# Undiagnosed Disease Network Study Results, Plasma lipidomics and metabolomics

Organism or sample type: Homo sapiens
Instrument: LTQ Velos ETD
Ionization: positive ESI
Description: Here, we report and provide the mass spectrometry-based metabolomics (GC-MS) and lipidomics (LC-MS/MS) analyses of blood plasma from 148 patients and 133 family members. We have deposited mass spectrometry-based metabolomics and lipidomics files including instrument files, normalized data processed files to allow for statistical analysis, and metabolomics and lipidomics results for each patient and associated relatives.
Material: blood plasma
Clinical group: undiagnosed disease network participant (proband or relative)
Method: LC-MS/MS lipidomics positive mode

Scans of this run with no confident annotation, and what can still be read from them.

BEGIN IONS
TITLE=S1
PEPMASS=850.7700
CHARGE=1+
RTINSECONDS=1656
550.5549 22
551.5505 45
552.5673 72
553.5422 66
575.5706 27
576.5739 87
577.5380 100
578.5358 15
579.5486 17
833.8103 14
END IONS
Tentative composition C53H102NO6+. The selected precursor is its M+2 isotope peak.

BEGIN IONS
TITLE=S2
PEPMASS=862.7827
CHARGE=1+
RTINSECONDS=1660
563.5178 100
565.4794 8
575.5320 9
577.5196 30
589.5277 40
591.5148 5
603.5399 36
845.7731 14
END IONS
Tentative composition C54H104NO6+. Much of the strong signal is not assigned to this ion.

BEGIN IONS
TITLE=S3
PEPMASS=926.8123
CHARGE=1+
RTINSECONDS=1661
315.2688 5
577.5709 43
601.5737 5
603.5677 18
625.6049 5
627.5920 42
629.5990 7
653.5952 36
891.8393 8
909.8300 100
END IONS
Tentative composition C59H108NO6+.
Assigned peaks: 315.2688 C22H35O+; 577.5709 C42H73+; 601.5737 C37H77O5+; 603.5677 C40H75O3+; 627.5920 C39H79O5+

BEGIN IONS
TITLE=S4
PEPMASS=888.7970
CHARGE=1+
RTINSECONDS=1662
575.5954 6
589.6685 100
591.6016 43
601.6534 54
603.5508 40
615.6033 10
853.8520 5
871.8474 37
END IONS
Tentative composition C56H106NO6+. This scan alone may not settle the call.

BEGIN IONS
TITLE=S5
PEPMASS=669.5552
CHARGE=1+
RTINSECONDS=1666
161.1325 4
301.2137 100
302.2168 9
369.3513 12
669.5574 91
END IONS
A weak lead: CE 18:3, C45H74O2, [M+Na]+.
Assigned peaks: 161.1325 C12H17+; 301.2137 C18H30NaO2+; 369.3513 C27H45+; 669.5574 C45H74NaO2+ precursor

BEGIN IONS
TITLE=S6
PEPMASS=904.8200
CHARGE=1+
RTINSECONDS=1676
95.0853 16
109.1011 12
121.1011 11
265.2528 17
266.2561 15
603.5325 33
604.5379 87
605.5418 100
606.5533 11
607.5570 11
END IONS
Ion formula C57H108NO6+; adduct and structure open. The selected precursor is its M+2 isotope peak.

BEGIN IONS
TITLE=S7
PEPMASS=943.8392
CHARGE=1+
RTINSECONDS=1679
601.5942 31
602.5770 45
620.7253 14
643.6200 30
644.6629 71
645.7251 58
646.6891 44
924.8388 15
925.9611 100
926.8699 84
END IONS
Tentative composition C59H111N2O6+. Another ion of the same compound would help confirm this.

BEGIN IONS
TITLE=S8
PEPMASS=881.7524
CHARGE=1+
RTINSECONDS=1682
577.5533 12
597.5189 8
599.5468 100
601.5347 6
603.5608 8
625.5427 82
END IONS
Ion formula C55H102NaO6+; adduct and structure open. This scan alone may not settle the call.

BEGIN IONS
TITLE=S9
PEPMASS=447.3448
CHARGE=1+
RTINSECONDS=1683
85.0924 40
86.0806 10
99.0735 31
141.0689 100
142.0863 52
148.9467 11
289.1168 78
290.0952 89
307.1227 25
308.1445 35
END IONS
Tentative composition C28H47O4+. This scan alone may not settle the call. Much of the strong signal is not assigned to this ion.

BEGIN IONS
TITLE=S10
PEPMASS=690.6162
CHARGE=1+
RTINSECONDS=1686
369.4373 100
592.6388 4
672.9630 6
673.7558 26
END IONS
Tentative composition C47H80NO2+. This scan alone may not settle the call. Much of the strong signal is not assigned to this ion.

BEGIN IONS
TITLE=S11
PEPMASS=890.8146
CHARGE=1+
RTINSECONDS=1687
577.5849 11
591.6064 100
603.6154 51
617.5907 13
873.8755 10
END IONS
Tentative composition C56H108NO6+.
Assigned peaks: 591.6064 C40H79O2+

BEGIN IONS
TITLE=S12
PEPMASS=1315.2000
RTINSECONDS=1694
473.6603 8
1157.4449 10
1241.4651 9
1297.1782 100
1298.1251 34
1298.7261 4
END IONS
Tentative composition C90H156NO4+. Another ion of the same compound would help confirm this.

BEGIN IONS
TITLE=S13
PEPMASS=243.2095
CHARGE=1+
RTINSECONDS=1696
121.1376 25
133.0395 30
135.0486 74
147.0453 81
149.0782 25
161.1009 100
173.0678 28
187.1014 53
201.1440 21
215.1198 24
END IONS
Ion formula C18H27+; adduct and structure open. This scan alone may not settle the call. Much of the strong signal is not assigned to this ion.

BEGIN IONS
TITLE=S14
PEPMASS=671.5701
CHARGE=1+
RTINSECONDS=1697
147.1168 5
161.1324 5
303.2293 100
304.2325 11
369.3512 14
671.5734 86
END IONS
A weak lead: CE 18:2, C45H76O2, [M+Na]+.
Assigned peaks: 147.1168 C11H15+; 161.1324 C12H17+; 303.2293 C18H32NaO2+; 369.3512 C27H45+; 671.5734 C45H76NaO2+ precursor

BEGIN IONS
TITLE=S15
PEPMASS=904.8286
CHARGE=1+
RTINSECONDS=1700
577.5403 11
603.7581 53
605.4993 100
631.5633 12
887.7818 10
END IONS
Tentative composition C57H110NO6+.
Assigned peaks: 605.4993 C37H67NO5+•; 631.5633 C41H75O4+

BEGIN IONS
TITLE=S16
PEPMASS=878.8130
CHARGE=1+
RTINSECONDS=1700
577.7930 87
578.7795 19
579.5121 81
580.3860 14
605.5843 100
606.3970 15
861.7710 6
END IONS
Tentative composition C55H108NO6+. This scan alone may not settle the call.

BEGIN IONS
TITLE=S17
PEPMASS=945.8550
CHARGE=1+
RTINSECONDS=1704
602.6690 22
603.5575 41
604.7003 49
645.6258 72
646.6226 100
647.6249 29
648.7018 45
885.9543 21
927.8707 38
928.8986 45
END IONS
Tentative composition C59H113N2O6+. Another ion of the same compound would help confirm this.
Assigned peaks: 603.5575 C36H75O6+; 645.6258 C42H81N2O2+; 648.7018 C44H90NO+

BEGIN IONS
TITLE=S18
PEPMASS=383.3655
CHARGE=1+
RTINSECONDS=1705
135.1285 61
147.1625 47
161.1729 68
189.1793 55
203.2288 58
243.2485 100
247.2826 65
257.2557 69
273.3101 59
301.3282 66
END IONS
Ion formula C28H47+; adduct and structure open. This scan alone may not settle the call. Much of the strong signal is not assigned to this ion.

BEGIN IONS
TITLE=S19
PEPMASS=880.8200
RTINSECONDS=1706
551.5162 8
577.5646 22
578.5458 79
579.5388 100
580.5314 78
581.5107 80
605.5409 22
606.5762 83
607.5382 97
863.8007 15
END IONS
Tentative composition C55H108NO6+. The selected precursor is its M+2 isotope peak.

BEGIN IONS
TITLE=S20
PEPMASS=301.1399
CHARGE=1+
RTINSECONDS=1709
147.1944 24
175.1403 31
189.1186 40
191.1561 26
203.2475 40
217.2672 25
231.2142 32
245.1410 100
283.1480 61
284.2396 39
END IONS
Tentative composition C16H22NaO4+. This scan alone may not settle the call. Much of the strong signal is not assigned to this ion.

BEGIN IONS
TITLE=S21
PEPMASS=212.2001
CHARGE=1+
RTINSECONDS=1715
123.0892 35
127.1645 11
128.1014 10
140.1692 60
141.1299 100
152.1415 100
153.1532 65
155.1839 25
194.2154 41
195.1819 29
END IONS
Tentative composition C13H26NO+. Much of the strong signal is not assigned to this ion.

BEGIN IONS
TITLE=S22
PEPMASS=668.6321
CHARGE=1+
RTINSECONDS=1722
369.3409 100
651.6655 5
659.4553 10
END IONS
Tentative composition C45H82NO2+.
Assigned peaks: 369.3409 C26H43N+•

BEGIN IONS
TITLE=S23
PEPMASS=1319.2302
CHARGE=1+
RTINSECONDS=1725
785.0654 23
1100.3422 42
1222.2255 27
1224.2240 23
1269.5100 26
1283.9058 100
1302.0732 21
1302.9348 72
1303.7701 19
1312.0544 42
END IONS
Tentative composition C90H160NO4+. Another ion of the same compound would help confirm this. Much of the strong signal is not assigned to this ion.

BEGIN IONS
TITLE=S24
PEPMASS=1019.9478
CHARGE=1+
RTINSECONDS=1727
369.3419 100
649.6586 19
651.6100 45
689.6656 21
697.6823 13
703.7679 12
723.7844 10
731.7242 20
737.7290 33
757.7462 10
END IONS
Tentative composition C72H123O2+. This scan alone may not settle the call. Much of the strong signal is not assigned to this ion.

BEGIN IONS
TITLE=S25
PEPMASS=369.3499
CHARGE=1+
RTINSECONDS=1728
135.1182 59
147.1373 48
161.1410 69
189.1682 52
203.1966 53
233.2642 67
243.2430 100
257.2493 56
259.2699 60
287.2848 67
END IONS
Tentative composition C27H45+. This scan alone may not settle the call. Much of the strong signal is not assigned to this ion.

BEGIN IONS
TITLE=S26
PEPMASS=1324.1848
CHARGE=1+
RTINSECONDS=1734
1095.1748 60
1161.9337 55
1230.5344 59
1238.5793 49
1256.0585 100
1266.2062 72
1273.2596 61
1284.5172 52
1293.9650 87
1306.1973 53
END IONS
Tentative composition C90H156NaO4+. Another ion of the same compound would help confirm this.

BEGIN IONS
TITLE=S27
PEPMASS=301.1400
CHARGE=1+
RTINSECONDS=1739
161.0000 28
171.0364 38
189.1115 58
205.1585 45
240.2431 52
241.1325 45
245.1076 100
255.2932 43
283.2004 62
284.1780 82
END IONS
Ion formula C16H22NaO4+; adduct and structure open. This scan alone may not settle the call.

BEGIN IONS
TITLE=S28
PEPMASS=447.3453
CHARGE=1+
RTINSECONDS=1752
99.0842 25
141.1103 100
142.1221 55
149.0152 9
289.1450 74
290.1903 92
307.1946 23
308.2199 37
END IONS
Ion formula C28H47O4+; adduct and structure open. This scan alone may not settle the call. Much of the strong signal is not assigned to this ion.

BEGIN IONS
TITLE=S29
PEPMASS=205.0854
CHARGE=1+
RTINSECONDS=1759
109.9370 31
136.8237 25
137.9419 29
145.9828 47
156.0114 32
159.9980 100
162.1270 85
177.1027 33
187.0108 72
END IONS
Tentative composition C12H13O3+. This scan alone may not settle the call.

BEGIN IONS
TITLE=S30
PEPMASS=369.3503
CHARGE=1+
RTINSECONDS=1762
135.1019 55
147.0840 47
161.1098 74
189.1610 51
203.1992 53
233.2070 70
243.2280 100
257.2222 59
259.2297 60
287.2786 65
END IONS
Tentative composition C27H45+. This scan alone may not settle the call. Much of the strong signal is not assigned to this ion.
